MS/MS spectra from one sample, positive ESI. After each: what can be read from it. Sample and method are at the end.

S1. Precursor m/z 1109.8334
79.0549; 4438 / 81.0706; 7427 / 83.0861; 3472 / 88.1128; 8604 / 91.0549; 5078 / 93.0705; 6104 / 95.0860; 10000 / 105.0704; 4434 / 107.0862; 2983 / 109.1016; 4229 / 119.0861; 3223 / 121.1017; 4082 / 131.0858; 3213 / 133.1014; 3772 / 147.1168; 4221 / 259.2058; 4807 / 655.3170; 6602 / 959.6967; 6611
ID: By mass alone: 147.1168 C11H15+, 133.1014 C10H13+, 131.0858 C10H11+, 121.1017 C9H13+, 119.0861 C9H11+, 109.1016 C8H13+, 107.0862 C8H11+, 105.0704 C8H9+, 95.0860 C7H11+, 93.0705 C7H9+, 91.0549 C7H7+, 88.1128 C5H14N+, 83.0861 C6H11+, 81.0706 C6H9+, 79.0549 C6H7+. Observed at 11.4 min.

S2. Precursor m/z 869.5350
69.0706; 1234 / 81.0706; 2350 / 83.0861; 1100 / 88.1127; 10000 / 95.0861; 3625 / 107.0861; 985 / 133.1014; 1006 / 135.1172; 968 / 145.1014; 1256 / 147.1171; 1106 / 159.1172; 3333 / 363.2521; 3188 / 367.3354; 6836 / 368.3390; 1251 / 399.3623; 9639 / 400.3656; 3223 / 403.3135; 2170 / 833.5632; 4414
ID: Ion formula probably C45H77N2O14+. Confidence 0.58. Observed at 16.1 min.
Peak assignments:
403.3135 C28H39N2+
159.1172 C12H15+
147.1171 C11H15+
145.1014 C11H13+
135.1172 C10H15+
133.1014 C10H13+
107.0861 C8H11+
95.0861 C7H11+
88.1127 C5H14N+
83.0861 C6H11+
81.0706 C6H9+
69.0706 C5H9+

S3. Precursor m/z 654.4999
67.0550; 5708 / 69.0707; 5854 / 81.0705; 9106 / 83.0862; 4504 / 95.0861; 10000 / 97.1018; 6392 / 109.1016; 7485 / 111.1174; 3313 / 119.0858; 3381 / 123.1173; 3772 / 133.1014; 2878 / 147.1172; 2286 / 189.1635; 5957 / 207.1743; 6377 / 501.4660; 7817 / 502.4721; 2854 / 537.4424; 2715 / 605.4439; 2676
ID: By mass alone: 147.1172 C11H15+, 133.1014 C10H13+, 123.1173 C9H15+, 119.0858 C9H11+, 111.1174 C8H15+, 109.1016 C8H13+, 97.1018 C7H13+, 95.0861 C7H11+, 83.0862 C6H11+, 81.0705 C6H9+, 69.0707 C5H9+, 67.0550 C5H7+. Observed at 10.6 min.

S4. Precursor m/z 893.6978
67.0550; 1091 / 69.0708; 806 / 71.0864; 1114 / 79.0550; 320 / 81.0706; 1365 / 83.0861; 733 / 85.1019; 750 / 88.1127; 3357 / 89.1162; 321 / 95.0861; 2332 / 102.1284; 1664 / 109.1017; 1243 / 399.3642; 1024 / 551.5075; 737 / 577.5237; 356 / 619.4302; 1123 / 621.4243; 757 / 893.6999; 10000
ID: Ion formula probably C55H98KO6+. Confidence 0.54. Observed at 12.8 min.
Peak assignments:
893.6999 C55H98KO6+ precursor
577.5237 C37H69O4+
551.5075 C35H67O4+
399.3642 C28H47O+
109.1017 C8H13+
95.0861 C7H11+
85.1019 C6H13+
83.0861 C6H11+
81.0706 C6H9+
79.0550 C6H7+
71.0864 C5H11+
69.0708 C5H9+
67.0550 C5H7+

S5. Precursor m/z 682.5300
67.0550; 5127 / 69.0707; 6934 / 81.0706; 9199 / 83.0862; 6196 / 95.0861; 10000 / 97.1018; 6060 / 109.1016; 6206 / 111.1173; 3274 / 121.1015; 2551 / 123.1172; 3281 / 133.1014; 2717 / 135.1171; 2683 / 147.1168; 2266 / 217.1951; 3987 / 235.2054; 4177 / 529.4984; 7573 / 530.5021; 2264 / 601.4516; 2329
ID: By mass alone: 147.1168 C11H15+, 135.1171 C10H15+, 133.1014 C10H13+, 123.1172 C9H15+, 121.1015 C9H13+, 111.1173 C8H15+, 109.1016 C8H13+, 97.1018 C7H13+, 95.0861 C7H11+, 83.0862 C6H11+, 81.0706 C6H9+, 69.0707 C5H9+, 67.0550 C5H7+. Observed at 11.0 min.

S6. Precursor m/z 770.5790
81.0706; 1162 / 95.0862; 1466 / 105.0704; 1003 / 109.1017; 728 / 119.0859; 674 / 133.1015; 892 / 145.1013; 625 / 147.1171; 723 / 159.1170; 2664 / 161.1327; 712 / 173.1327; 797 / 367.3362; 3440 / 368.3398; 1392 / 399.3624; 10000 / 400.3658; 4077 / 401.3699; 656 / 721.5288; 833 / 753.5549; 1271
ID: Losses from the precursor: NH3 to 753.5549. By mass alone: 173.1327 C13H17+, 161.1327 C12H17+, 159.1170 C12H15+, 147.1171 C11H15+, 145.1013 C11H13+, 133.1015 C10H13+, 119.0859 C9H11+, 109.1017 C8H13+, 105.0704 C8H9+, 95.0862 C7H11+, 81.0706 C6H9+. Observed at 12.9 min.

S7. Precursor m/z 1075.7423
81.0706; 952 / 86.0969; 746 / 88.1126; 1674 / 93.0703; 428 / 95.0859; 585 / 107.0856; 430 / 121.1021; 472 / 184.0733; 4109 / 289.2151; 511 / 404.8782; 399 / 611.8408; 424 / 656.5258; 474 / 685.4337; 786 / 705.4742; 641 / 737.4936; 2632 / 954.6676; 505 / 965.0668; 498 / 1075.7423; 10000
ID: By mass alone: 121.1021 C9H13+, 107.0856 C8H11+, 95.0859 C7H11+, 93.0703 C7H9+, 88.1126 C5H14N+, 86.0969 C5H12N+, 81.0706 C6H9+. Observed at 10.6 min.

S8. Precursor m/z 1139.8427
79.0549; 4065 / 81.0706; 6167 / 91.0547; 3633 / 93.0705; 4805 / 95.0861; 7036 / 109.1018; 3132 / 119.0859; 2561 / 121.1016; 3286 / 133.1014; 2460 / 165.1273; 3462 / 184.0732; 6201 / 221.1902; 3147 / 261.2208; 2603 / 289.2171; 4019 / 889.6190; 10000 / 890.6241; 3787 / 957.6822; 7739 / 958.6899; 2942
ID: By mass alone: 133.1014 C10H13+, 121.1016 C9H13+, 119.0859 C9H11+, 109.1018 C8H13+, 95.0861 C7H11+, 93.0705 C7H9+, 91.0547 C7H7+, 81.0706 C6H9+, 79.0549 C6H7+. Observed at 10.9 min.

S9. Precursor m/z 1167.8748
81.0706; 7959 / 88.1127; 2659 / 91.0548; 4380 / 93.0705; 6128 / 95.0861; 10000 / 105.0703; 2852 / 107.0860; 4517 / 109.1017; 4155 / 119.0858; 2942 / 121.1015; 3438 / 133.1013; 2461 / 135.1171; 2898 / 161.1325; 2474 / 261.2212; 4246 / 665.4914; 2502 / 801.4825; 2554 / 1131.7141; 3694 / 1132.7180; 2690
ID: By mass alone: 161.1325 C12H17+, 135.1171 C10H15+, 133.1013 C10H13+, 121.1015 C9H13+, 119.0858 C9H11+, 109.1017 C8H13+, 107.0860 C8H11+, 105.0703 C8H9+, 95.0861 C7H11+, 93.0705 C7H9+, 91.0548 C7H7+, 88.1127 C5H14N+, 81.0706 C6H9+. Observed at 11.2 min.

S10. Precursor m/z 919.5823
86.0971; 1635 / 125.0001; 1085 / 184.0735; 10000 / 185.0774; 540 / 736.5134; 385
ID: Ion formula probably C50H84N2O11P+. Confidence 0.72. Observed at 10.7 min.
Peak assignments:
125.0001 C2H6O4P+
86.0971 C5H12N+
Ranked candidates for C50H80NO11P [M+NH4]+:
CCC=CCC=CCC=CCC=CCC=CCC=CCCC(=O)OCC(COP(=O)([O-])OCC[N+](C)(C)C)OC(=O)CCCC=CCC1C(O)CC(=O)C1C=CC(O)CCCCC: 0.09
CCC=CCC=CCC=CCC=CCC=CCC=CCCC(=O)OCC(COP(=O)([O-])OCC[N+](C)(C)C)OC(=O)CCCC=CCC1C(=O)CC(O)C1C=CC(O)CCCCC: 0.05
CCC=CCC=CCC=CCC=CCC=CCC=CCCC(=O)OC(COC(=O)CCCC=CCC1C(O)CC(=O)C1C=CC(O)CCCCC)COP(=O)([O-])OCC[N+](C)(C)C: 0.03
not listed: 0.83

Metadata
Species: Homo sapiens
Sample: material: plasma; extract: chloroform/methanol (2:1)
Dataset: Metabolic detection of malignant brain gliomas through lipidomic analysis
